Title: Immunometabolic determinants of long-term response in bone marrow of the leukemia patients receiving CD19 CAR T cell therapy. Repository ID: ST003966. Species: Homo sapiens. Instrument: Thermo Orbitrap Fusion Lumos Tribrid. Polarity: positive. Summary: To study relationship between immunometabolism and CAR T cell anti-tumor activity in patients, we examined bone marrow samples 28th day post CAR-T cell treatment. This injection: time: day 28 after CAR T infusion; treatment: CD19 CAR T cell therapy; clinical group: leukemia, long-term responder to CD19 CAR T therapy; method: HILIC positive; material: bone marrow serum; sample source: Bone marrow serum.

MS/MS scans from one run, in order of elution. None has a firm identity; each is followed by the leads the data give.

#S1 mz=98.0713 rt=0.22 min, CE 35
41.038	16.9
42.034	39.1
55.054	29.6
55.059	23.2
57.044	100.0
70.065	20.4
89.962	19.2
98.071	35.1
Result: Ranked ion formulas (unconfirmed): C4H8N3+ (77% of fragment height). If right, neutral C4H7N3, [M+H]+. If C4H8N3+: assigned ions: 57.044 C2H5N2+, 42.034 C2H4N+, 41.038 C3H5+.

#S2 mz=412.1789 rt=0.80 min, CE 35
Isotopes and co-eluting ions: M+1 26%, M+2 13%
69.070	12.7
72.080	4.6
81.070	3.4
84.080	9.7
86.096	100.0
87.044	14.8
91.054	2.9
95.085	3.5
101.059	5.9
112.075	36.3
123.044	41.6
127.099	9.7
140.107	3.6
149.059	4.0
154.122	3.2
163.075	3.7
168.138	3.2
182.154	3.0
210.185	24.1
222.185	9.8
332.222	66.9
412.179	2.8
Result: Losses from the precursor: SO3 to 332.222. Ranked ion formulas (unconfirmed): C20H30NO6S+ (100% of fragment height). If C20H30NO6S+: assigned ions: 332.222 C20H30NO3+, 222.185 C14H24NO+, 210.185 C13H24NO+, 149.059 C9H9O2+, 123.044 C7H7O2+, 112.075 C6H10NO+, 101.059 C5H9O2+, 87.044 C4H7O2+, 86.096 C5H12N+, 84.080 C5H10N+, 72.080 C4H10N+, 69.070 C5H9+.

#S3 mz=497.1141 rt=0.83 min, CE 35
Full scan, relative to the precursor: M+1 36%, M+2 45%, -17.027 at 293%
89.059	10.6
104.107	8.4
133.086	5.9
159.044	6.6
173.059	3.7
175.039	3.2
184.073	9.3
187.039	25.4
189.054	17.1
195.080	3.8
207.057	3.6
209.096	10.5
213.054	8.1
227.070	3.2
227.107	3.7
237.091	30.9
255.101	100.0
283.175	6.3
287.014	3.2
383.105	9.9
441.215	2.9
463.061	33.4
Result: Small ions: 133.086 C6H13O3+, 104.107 C5H14NO+, 89.059 C4H9O2+.

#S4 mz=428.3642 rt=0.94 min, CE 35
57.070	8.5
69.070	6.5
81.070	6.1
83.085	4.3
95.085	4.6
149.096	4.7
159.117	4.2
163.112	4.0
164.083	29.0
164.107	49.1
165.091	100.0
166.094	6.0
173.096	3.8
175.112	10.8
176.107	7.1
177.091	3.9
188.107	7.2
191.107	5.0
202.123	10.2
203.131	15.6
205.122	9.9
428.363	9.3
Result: Small ions: 165.091 C10H13O2+, 164.107 C10H14NO+, 81.070 C6H9+, 69.070 C5H9+, 57.070 C4H9+. The spectrum may be mixed.

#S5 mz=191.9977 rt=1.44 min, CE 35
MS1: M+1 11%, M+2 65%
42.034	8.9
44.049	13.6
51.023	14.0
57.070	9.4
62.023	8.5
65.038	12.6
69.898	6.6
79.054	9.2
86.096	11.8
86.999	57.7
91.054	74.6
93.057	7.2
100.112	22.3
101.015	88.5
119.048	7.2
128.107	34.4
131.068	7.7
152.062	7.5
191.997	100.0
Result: Tentatively Clopidol, Cc1[nH]c(C)c(Cl)c(=O)c1Cl or a related isomer (C7H7Cl2NO, [M+H]+).
Fragment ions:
191.997: C7H8Cl2NO+ (precursor)
101.015: C5H6Cl+ (C2H2ClNO lost)
91.054: C7H7+
86.999: C4H4Cl+
79.054: C6H7+
65.038: C5H5+
51.023: C4H3+
44.049: C2H6N+
42.034: C2H4N+
Ranked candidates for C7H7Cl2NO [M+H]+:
Clopidol, Cc1[nH]c(C)c(Cl)c(=O)c1Cl 0.47
Cc1c(Cl)cc(Cl)c(=O)n1C (in silico) 0.09
something else 0.44

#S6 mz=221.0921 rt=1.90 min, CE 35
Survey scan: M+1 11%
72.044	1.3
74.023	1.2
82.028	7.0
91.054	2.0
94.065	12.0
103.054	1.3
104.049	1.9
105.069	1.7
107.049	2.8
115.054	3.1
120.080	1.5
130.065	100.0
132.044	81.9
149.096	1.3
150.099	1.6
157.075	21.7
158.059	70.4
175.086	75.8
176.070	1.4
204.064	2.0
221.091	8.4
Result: [M+H]+ of C11H12N2O3; best candidate, uncertain: Oxindolylalanine, NC(CC1C(=O)Nc2ccccc21)C(=O)O.
Fragment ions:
221.091: C11H13N2O3+ (precursor)
175.086: C10H11N2O+ (CH2O2 lost)
158.059: C10H8NO+ (CH5NO2 lost)
157.075: C10H9N2+ (CH2O2 + H2O lost)
132.044: C8H6NO+ (C3H7NO2 lost)
130.065: C9H8N+ (C2H5NO3 lost)
94.065: C6H8N+
82.028: C4H4NO+
Ranked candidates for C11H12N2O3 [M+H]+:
Oxindolylalanine, NC(CC1C(=O)Nc2ccccc21)C(=O)O 0.62
O=C(O)C1CC2c3ccccc3NOC2N1 0.04
2-(3-amino-2-oxo-3,4-dihydro-1H-quinolin-4-yl)acetic acid, NC1C(=O)Nc2ccccc2C1CC(=O)O 0.04
O=C(O)C1CC2(O)c3ccccc3NC2N1 0.03
something else 0.27

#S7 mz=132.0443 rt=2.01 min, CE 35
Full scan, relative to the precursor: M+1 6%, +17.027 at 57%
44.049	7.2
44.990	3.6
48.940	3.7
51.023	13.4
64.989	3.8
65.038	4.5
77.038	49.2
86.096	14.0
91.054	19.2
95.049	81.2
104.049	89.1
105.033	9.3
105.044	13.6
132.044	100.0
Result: Ion formula probably C8H6NO+. The call may need more than this one scan.
Fragment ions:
132.044: C8H6NO+ (precursor)
105.033: C7H5O+ (HCN lost)
104.049: C7H6N+ (CO lost)
77.038: C6H5+ (C2HNO lost)
65.038: C5H5+ (C3HNO lost)
51.023: C4H3+ (C4H3NO lost)

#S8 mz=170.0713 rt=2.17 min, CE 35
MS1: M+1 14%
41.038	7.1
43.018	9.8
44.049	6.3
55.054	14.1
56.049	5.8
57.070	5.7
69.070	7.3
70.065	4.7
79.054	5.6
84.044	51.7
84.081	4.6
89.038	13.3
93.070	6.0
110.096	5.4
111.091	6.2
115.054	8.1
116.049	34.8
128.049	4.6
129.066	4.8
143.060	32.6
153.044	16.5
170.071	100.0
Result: C10H8N3+; most likely C10H7N3 as [M+H]+. No structure assigned.

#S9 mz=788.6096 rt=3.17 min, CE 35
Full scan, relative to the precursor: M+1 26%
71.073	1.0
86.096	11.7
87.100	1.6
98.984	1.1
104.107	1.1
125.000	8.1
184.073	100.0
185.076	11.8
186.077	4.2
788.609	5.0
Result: Ion formula probably C44H85NO8P+. What was isolated is the M+2 isotope of that ion.

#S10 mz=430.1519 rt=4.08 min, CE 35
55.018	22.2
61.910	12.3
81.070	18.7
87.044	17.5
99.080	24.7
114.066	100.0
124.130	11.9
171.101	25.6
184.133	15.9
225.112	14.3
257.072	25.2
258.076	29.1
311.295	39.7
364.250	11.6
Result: Small ions: 171.101 C9H15O3+, 114.066 C4H8N3O+, 99.080 C6H11O+, 87.044 C4H7O2+, 81.070 C6H9+, 55.018 C3H3O+.

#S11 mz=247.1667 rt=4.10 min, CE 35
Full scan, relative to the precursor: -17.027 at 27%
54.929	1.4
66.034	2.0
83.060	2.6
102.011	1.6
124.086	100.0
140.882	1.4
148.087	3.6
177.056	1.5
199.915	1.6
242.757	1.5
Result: Composition C12H19N6+; not identified further. This scan alone may not settle the call.
Fragment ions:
124.086: C6H10N3+

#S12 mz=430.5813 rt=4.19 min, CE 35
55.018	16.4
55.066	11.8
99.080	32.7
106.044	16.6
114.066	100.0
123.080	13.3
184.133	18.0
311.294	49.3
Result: Small ions: 123.080 C8H11O+, 114.066 C4H8N3O+, 99.080 C6H11O+, 55.018 C3H3O+.

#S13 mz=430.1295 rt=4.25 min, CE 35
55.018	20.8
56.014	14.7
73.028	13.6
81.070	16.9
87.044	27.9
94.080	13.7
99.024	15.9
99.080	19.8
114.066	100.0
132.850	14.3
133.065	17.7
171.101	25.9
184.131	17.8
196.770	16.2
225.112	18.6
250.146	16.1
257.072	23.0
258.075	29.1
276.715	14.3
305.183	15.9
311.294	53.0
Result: Small ions: 171.101 C9H15O3+, 114.066 C4H8N3O+, 99.080 C6H11O+, 87.044 C4H7O2+, 81.070 C6H9+, 73.028 C3H5O2+, 55.018 C3H3O+.

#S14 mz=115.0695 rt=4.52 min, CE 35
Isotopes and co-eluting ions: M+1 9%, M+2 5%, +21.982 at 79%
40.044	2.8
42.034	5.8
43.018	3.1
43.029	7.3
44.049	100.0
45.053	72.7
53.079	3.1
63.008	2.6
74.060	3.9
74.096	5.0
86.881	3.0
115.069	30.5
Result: Composition C4H8N3O+; not identified further. What was isolated is the M+1 isotope of that ion.

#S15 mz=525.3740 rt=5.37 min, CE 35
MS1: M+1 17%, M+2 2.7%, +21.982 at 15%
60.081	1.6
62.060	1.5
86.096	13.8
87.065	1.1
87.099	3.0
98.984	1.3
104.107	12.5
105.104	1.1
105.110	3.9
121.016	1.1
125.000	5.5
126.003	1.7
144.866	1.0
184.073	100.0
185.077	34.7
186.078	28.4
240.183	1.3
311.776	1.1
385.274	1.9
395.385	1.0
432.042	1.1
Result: Composition C26H55NO7P+; not identified further. Class: Glycerophospholipids. What was isolated is the M+1 isotope of that ion.

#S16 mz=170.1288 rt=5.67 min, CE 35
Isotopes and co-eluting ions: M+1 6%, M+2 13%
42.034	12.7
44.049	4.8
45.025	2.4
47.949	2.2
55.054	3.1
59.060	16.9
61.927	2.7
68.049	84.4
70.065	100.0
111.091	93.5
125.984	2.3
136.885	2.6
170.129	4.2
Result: C8H16N3O+; most likely C8H15N3O as [M+H]+. No structure assigned.
Fragment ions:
170.129: C8H16N3O+ (precursor)
111.091: C6H11N2+ (C2H5NO lost)
70.065: C4H8N+
68.049: C4H6N+
59.060: C2H7N2+
44.049: C2H6N+
42.034: C2H4N+

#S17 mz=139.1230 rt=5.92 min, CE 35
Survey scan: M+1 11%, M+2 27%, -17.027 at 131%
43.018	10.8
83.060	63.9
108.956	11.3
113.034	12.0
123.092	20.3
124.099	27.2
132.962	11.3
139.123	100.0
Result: C8H15N2+; most likely C8H14N2 as [M+H]+. No structure assigned.
Fragment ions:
139.123: C8H15N2+ (precursor)
123.092: C7H11N2+ (CH4 lost)
83.060: C4H7N2+ (C4H8 lost)

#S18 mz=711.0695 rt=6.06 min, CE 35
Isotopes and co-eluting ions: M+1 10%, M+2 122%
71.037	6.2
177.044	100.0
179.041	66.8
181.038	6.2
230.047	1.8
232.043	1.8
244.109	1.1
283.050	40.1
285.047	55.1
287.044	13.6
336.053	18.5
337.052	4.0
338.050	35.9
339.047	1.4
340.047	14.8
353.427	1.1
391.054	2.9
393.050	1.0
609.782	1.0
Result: Not annotated.

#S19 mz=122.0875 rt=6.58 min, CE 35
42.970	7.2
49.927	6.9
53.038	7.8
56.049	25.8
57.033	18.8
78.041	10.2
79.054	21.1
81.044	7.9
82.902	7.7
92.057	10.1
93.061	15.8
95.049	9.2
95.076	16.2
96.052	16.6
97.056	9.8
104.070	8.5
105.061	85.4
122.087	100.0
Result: Losses from the precursor: NH3 to 105.061, HCN to 95.076.

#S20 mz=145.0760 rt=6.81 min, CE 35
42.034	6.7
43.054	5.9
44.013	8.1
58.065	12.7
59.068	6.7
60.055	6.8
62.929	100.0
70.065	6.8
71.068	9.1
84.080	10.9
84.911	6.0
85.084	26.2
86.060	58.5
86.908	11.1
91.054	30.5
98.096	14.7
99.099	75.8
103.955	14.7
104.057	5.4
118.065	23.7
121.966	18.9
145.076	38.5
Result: Composition C9H9N2+; not identified further. May be an in-source fragment. Some main peaks are unassigned, so the spectrum may be mixed. The spectrum may be mixed.

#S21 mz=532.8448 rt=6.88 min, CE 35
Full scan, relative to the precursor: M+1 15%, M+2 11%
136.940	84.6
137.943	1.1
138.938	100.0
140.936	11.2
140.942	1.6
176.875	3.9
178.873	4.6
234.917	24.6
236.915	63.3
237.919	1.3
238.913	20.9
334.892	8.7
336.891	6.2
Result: Likely inorganic or metal-containing ion.

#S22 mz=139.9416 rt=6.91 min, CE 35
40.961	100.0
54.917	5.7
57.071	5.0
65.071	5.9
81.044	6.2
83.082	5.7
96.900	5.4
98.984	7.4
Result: Likely inorganic or metal-containing ion.
